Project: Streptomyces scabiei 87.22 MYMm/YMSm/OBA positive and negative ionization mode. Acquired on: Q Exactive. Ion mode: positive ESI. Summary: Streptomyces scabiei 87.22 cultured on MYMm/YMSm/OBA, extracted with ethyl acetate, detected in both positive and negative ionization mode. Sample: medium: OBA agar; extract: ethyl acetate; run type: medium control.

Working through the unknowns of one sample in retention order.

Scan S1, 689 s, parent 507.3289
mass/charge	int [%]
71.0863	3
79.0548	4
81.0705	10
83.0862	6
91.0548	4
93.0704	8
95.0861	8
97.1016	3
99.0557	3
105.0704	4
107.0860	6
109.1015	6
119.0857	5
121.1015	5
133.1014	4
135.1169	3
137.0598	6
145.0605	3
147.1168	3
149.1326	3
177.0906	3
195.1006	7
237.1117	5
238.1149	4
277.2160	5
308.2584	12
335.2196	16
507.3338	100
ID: Fragments with one fitting formula: 149.1326 C11H17+, 147.1168 C11H15+, 135.1169 C10H15+, 133.1014 C10H13+, 121.1015 C9H13+, 119.0857 C9H11+, 109.1015 C8H13+, 107.0860 C8H11+, 105.0704 C8H9+, 99.0557 C4H7N2O+, 97.1016 C7H13+, 95.0861 C7H11+, 93.0704 C7H9+, 91.0548 C7H7+, 83.0862 C6H11+, 81.0705 C6H9+, 79.0548 C6H7+. Candidate ion formulas, none certain: C25H43N6O5+ (100% of fragment height).

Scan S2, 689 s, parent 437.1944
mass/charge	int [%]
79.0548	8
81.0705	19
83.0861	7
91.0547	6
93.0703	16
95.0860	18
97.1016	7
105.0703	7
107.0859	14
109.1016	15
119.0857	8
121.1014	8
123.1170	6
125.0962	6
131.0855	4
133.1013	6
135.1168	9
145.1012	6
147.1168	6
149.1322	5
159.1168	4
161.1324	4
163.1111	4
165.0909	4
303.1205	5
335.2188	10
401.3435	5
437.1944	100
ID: Fragments with one fitting formula: 161.1324 C12H17+, 159.1168 C12H15+, 147.1168 C11H15+, 145.1012 C11H13+, 135.1168 C10H15+, 133.1013 C10H13+, 131.0855 C10H11+, 125.0962 C8H13O+, 123.1170 C9H15+, 121.1014 C9H13+, 119.0857 C9H11+, 109.1016 C8H13+, 107.0859 C8H11+, 105.0703 C8H9+, 97.1016 C7H13+, 95.0860 C7H11+, 93.0703 C7H9+, 91.0547 C7H7+, 83.0861 C6H11+, 81.0705 C6H9+, 79.0548 C6H7+. Candidate ion formulas, none certain: C26H29O6+ (91% of fragment height). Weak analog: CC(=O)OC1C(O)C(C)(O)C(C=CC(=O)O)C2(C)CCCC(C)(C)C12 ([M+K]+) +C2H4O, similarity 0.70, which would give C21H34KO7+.

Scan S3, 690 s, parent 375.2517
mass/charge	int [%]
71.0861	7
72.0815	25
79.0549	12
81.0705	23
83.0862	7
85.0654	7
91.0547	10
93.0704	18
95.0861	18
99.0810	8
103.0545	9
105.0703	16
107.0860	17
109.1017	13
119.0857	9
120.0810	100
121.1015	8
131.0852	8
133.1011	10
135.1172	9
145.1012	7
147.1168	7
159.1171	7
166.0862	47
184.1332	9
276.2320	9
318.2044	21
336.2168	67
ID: Fragments with one fitting formula: 159.1171 C12H15+, 147.1168 C11H15+, 145.1012 C11H13+, 135.1172 C10H15+, 133.1011 C10H13+, 121.1015 C9H13+, 120.0810 C8H10N+, 119.0857 C9H11+, 109.1017 C8H13+, 107.0860 C8H11+, 105.0703 C8H9+, 103.0545 C8H7+, 99.0810 C6H11O+, 95.0861 C7H11+, 93.0704 C7H9+, 91.0547 C7H7+, 85.0654 C5H9O+, 81.0705 C6H9+, 71.0861 C5H11+.

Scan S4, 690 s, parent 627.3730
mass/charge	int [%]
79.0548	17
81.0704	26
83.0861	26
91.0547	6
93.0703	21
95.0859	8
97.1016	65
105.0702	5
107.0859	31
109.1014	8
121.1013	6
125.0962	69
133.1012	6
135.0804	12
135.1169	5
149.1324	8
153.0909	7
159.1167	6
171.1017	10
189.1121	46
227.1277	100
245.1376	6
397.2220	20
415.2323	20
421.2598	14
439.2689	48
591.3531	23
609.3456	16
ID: Losses from the precursor: 2 H2O to 591.3531. Candidate ion formulas, none certain: C33H55O11+ (96% of fragment height). If right, neutral C33H54O11, [M+H]+. Under C33H55O11+: peaks explained: 591.3531 C33H51O9+, 439.2689 C24H39O7+, 421.2598 C24H37O6+, 415.2323 C21H35O8+, 397.2220 C21H33O7+, 227.1277 C12H19O4+, 189.1121 C9H17O4+, 171.1017 C9H15O3+, 159.1167 C12H15+, 153.0909 C9H13O2+, 149.1324 C11H17+, 135.1169 C10H15+, 135.0804 C9H11O+, 133.1012 C10H13+, 125.0962 C8H13O+, 121.1013 C9H13+, 109.1014 C8H13+, 107.0859 C8H11+, 105.0702 C8H9+, 97.1016 C7H13+, 95.0859 C7H11+, 93.0703 C7H9+, 91.0547 C7H7+, 83.0861 C6H11+, 81.0704 C6H9+, 79.0548 C6H7+.

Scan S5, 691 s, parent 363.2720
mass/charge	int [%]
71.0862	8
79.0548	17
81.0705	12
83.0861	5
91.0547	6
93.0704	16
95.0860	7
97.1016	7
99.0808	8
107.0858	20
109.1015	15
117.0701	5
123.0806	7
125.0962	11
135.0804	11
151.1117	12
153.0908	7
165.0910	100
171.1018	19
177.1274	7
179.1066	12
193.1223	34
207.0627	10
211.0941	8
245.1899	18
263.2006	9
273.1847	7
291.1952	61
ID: Fragments with one fitting formula: 151.1117 C10H15O+, 135.0804 C9H11O+, 125.0962 C8H13O+, 123.0806 C8H11O+, 117.0701 C9H9+, 109.1015 C8H13+, 107.0858 C8H11+, 99.0808 C6H11O+, 97.1016 C7H13+, 95.0860 C7H11+, 93.0704 C7H9+, 91.0547 C7H7+, 83.0861 C6H11+, 81.0705 C6H9+, 79.0548 C6H7+.

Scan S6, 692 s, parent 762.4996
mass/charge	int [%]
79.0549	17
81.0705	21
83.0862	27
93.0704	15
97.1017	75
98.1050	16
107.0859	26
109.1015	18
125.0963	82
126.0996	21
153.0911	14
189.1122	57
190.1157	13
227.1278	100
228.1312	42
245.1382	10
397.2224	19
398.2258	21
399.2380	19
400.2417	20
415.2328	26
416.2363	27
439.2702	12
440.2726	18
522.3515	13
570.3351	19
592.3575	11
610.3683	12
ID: Likely formula C39H68O13 ([M+NH4]+, ion C39H72NO13+).
Peak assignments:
- 439.2702 C24H39O7+
- 416.2363 C28H32O3+•
- 415.2328 C21H35O8+
- 399.2380 C21H35O7+
- 398.2258 C28H30O2+•
- 397.2224 C21H33O7+
- 245.1382 C12H21O5+
- 227.1278 C12H19O4+
- 189.1122 C9H17O4+
- 153.0911 C9H13O2+
- 125.0963 C8H13O+
- 109.1015 C8H13+
- 107.0859 C8H11+
- 97.1017 C7H13+
- 93.0704 C7H9+
- 83.0862 C6H11+
- 81.0705 C6H9+
- 79.0549 C6H7+

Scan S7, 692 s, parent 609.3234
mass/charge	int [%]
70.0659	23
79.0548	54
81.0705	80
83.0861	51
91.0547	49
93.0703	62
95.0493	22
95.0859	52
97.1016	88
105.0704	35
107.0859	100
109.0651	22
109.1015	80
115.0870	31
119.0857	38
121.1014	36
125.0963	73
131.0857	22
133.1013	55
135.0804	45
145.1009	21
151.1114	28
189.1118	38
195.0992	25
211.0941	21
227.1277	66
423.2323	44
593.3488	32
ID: Fragments with one fitting formula: 135.0804 C9H11O+, 133.1013 C10H13+, 131.0857 C10H11+, 125.0963 C8H13O+, 121.1014 C9H13+, 119.0857 C9H11+, 115.0870 C5H11N2O+, 109.1015 C8H13+, 109.0651 C7H9O+, 107.0859 C8H11+, 105.0704 C8H9+, 97.1016 C7H13+, 95.0859 C7H11+, 95.0493 C6H7O+, 93.0703 C7H9+, 91.0547 C7H7+, 83.0861 C6H11+, 81.0705 C6H9+, 79.0548 C6H7+.

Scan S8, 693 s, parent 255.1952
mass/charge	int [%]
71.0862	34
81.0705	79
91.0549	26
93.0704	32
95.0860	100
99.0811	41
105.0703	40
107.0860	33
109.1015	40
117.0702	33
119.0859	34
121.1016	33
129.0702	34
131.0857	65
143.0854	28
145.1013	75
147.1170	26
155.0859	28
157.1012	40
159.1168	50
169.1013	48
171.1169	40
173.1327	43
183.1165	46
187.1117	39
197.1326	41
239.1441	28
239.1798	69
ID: Ion formula probably C15H27O3+.
Peak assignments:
- 173.1327 C13H17+ (C2H10O3 lost)
- 171.1169 C13H15+ (C2H12O3 lost)
- 159.1168 C12H15+ (C3H12O3 lost)
- 157.1012 C12H13+ (C3H14O3 lost)
- 131.0857 C10H11+ (C5H16O3 lost)
- 129.0702 C10H9+ (C5H18O3 lost)
- 121.1016 C9H13+ (C6H14O3 lost)
- 119.0859 C9H11+ (C6H16O3 lost)
- 117.0702 C9H9+ (C6H18O3 lost)
- 109.1015 C8H13+ (C7H14O3 lost)
- 107.0860 C8H11+ (C7H16O3 lost)
- 105.0703 C8H9+ (C7H18O3 lost)
- 99.0811 C6H11O+ (C9H16O2 lost)
- 95.0860 C7H11+ (C8H16O3 lost)
- 93.0704 C7H9+ (C8H18O3 lost)
- 91.0549 C7H7+ (C8H20O3 lost)
- 81.0705 C6H9+ (C9H18O3 lost)
- 71.0862 C5H11+ (C10H16O3 lost)

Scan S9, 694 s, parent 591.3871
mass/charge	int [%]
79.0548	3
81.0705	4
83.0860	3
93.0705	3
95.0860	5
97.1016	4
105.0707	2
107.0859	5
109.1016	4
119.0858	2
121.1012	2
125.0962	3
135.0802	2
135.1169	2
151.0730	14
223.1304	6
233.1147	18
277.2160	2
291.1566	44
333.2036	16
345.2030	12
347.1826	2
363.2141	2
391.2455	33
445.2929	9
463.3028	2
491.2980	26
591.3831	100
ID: Fragments with one fitting formula: 125.0962 C8H13O+, 121.1012 C9H13+, 109.1016 C8H13+, 107.0859 C8H11+, 97.1016 C7H13+, 95.0860 C7H11+, 93.0705 C7H9+, 83.0860 C6H11+, 81.0705 C6H9+, 79.0548 C6H7+. Candidate ion formulas, none certain: C32H56NaO8+ (92% of fragment height).

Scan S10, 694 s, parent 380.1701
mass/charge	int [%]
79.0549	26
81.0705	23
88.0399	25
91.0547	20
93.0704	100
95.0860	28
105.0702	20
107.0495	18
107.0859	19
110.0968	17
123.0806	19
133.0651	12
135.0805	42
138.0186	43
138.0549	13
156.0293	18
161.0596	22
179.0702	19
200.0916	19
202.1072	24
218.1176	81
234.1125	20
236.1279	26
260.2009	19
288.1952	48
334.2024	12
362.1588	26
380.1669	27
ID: Likely formula C19H25NO7 ([M+H]+, ion C19H26NO7+).
Peak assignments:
- 380.1669 C19H26NO7+ (precursor)
- 236.1279 C13H18NO3+ (C6H8O4 lost)
- 234.1125 C13H16NO3+ (C6H10O4 lost)
- 218.1176 C13H16NO2+ (C6H10O5 lost)
- 202.1072 C9H16NO4+ (C10H10O3 lost)
- 200.0916 C9H14NO4+ (C10H12O3 lost)
- 179.0702 C10H11O3+
- 161.0596 C10H9O2+
- 156.0293 C6H6NO4+
- 138.0549 C7H8NO2+
- 138.0186 C6H4NO3+
- 135.0805 C9H11O+
- 133.0651 C9H9O+
- 123.0806 C8H11O+
- 110.0968 C7H12N+
- 107.0859 C8H11+
- 107.0495 C7H7O+
- 105.0702 C8H9+
- 95.0860 C7H11+
- 93.0704 C7H9+
- 91.0547 C7H7+
- 88.0399 C3H6NO2+
- 81.0705 C6H9+
- 79.0549 C6H7+

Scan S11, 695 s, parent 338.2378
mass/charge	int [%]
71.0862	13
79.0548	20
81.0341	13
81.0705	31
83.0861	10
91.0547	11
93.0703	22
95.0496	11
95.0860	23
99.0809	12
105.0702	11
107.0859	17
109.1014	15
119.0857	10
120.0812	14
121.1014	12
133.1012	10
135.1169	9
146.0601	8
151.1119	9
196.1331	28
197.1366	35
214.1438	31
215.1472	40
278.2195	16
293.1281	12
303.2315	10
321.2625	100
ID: Fragments with one fitting formula: 135.1169 C10H15+, 133.1012 C10H13+, 121.1014 C9H13+, 120.0812 C8H10N+, 119.0857 C9H11+, 109.1014 C8H13+, 107.0859 C8H11+, 105.0702 C8H9+, 99.0809 C6H11O+, 95.0860 C7H11+, 95.0496 C6H7O+, 93.0703 C7H9+, 91.0547 C7H7+, 83.0861 C6H11+, 81.0705 C6H9+, 81.0341 C5H5O+, 79.0548 C6H7+.

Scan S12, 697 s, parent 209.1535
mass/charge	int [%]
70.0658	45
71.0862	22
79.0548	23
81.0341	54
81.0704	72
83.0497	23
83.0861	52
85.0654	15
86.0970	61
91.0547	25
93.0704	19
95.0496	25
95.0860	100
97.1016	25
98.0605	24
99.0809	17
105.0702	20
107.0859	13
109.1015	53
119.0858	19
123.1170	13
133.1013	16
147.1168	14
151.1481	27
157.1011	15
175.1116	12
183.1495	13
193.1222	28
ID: Fragments with one fitting formula: 151.1481 C11H19+, 147.1168 C11H15+, 133.1013 C10H13+, 123.1170 C9H15+, 119.0858 C9H11+, 109.1015 C8H13+, 107.0859 C8H11+, 105.0702 C8H9+, 99.0809 C6H11O+, 97.1016 C7H13+, 95.0860 C7H11+, 95.0496 C6H7O+, 93.0704 C7H9+, 91.0547 C7H7+, 86.0970 C5H12N+, 85.0654 C5H9O+, 83.0861 C6H11+, 83.0497 C5H7O+, 81.0704 C6H9+, 81.0341 C5H5O+, 79.0548 C6H7+.

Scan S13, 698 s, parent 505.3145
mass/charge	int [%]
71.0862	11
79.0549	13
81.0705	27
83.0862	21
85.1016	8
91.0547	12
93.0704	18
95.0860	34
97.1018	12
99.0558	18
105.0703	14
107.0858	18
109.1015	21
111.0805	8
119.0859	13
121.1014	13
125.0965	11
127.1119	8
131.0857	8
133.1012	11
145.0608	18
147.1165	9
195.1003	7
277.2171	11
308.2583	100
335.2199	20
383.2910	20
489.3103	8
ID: Fragments with one fitting formula: 145.0608 C5H9N2O3+, 133.1012 C10H13+, 131.0857 C10H11+, 127.1119 C8H15O+, 125.0965 C8H13O+, 121.1014 C9H13+, 119.0859 C9H11+, 111.0805 C7H11O+, 109.1015 C8H13+, 107.0858 C8H11+, 105.0703 C8H9+, 99.0558 C4H7N2O+, 97.1018 C7H13+, 95.0860 C7H11+, 93.0704 C7H9+, 91.0547 C7H7+, 85.1016 C6H13+, 81.0705 C6H9+.

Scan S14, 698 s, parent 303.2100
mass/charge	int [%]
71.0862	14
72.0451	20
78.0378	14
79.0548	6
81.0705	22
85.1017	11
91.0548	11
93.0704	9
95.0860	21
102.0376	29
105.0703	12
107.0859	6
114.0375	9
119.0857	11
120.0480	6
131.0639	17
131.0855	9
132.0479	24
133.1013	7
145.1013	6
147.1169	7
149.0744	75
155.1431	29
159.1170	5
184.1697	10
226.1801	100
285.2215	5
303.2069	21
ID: Fragments with one fitting formula: 159.1170 C12H15+, 155.1431 C10H19O+, 147.1169 C11H15+, 145.1013 C11H13+, 133.1013 C10H13+, 131.0855 C10H11+, 119.0857 C9H11+, 107.0859 C8H11+, 105.0703 C8H9+, 95.0860 C7H11+, 93.0704 C7H9+, 91.0548 C7H7+, 85.1017 C6H13+, 81.0705 C6H9+, 79.0548 C6H7+. Candidate ion formulas, none certain: C15H31N2O2S+ (91% of fragment height).

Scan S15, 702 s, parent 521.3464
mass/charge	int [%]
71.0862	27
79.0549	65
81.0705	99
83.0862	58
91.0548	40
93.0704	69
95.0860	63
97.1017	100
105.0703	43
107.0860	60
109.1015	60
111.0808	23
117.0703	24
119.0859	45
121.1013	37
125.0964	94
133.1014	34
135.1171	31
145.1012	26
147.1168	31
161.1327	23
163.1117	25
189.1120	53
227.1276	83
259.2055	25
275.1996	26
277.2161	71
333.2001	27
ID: Ion formula probably C30H49O7+.
Peak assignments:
- 277.2161 C18H29O2+
- 259.2055 C18H27O+
- 227.1276 C12H19O4+
- 189.1120 C9H17O4+
- 163.1117 C11H15O+
- 161.1327 C12H17+
- 147.1168 C11H15+
- 145.1012 C11H13+
- 135.1171 C10H15+
- 133.1014 C10H13+
- 125.0964 C8H13O+
- 121.1013 C9H13+
- 119.0859 C9H11+
- 117.0703 C9H9+
- 111.0808 C7H11O+
- 109.1015 C8H13+
- 107.0860 C8H11+
- 105.0703 C8H9+
- 97.1017 C7H13+
- 95.0860 C7H11+
- 93.0704 C7H9+
- 91.0548 C7H7+
- 83.0862 C6H11+
- 81.0705 C6H9+
- 79.0549 C6H7+
- 71.0862 C5H11+

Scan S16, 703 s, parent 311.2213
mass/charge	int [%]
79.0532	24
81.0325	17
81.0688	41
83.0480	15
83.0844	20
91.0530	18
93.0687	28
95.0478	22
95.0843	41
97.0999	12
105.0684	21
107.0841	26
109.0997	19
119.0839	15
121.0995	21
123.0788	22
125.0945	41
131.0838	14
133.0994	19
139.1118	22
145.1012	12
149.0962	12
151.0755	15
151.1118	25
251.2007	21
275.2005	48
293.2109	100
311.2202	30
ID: Ion formula probably C18H31O4+. Another ion of the same compound would help confirm this.

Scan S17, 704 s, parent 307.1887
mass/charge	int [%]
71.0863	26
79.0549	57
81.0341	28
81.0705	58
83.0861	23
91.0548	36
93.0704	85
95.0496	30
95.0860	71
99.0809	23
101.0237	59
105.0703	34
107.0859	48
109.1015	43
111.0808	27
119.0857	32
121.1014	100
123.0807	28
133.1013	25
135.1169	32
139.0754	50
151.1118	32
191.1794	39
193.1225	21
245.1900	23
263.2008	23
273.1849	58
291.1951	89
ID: Fragments with one fitting formula: 151.1118 C10H15O+, 135.1169 C10H15+, 133.1013 C10H13+, 123.0807 C8H11O+, 121.1014 C9H13+, 119.0857 C9H11+, 111.0808 C7H11O+, 109.1015 C8H13+, 107.0859 C8H11+, 105.0703 C8H9+, 101.0237 C4H5O3+, 99.0809 C6H11O+, 95.0860 C7H11+, 95.0496 C6H7O+, 93.0704 C7H9+, 91.0548 C7H7+, 83.0861 C6H11+, 81.0705 C6H9+, 79.0549 C6H7+.

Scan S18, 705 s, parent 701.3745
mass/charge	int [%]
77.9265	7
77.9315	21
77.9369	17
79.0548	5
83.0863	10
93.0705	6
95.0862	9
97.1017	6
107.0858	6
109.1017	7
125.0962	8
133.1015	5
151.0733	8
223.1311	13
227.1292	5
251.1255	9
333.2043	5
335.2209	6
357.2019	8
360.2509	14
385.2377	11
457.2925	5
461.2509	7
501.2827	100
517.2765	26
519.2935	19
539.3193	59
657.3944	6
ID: Fragments with one fitting formula: 133.1015 C10H13+, 125.0962 C8H13O+, 109.1017 C8H13+, 107.0858 C8H11+, 97.1017 C7H13+, 93.0705 C7H9+, 79.0548 C6H7+.

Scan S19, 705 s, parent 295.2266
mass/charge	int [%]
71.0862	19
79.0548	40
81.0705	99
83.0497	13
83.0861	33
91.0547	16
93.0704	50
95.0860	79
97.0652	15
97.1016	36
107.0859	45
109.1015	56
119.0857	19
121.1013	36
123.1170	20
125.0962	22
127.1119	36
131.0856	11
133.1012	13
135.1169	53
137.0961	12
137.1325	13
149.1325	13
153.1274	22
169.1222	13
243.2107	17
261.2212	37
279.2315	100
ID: The ion is C18H31O3+.
Peak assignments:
- 169.1222 C10H17O2+ (C8H14O lost)
- 153.1274 C10H17O+ (C8H14O2 lost)
- 149.1325 C11H17+ (C7H14O3 lost)
- 137.1325 C10H17+ (C8H14O3 lost)
- 137.0961 C9H13O+ (C9H18O2 lost)
- 135.1169 C10H15+ (C8H16O3 lost)
- 133.1012 C10H13+ (C8H18O3 lost)
- 131.0856 C10H11+ (C8H20O3 lost)
- 127.1119 C8H15O+ (C10H16O2 lost)
- 125.0962 C8H13O+ (C10H18O2 lost)
- 123.1170 C9H15+ (C9H16O3 lost)
- 121.1013 C9H13+ (C9H18O3 lost)
- 119.0857 C9H11+ (C9H20O3 lost)
- 109.1015 C8H13+ (C10H18O3 lost)
- 107.0859 C8H11+ (C10H20O3 lost)
- 97.1016 C7H13+ (C11H18O3 lost)
- 97.0652 C6H9O+ (C12H22O2 lost)
- 95.0860 C7H11+
- 93.0704 C7H9+
- 91.0547 C7H7+
- 83.0861 C6H11+
- 83.0497 C5H7O+
- 81.0705 C6H9+
- 79.0548 C6H7+
- 71.0862 C5H11+
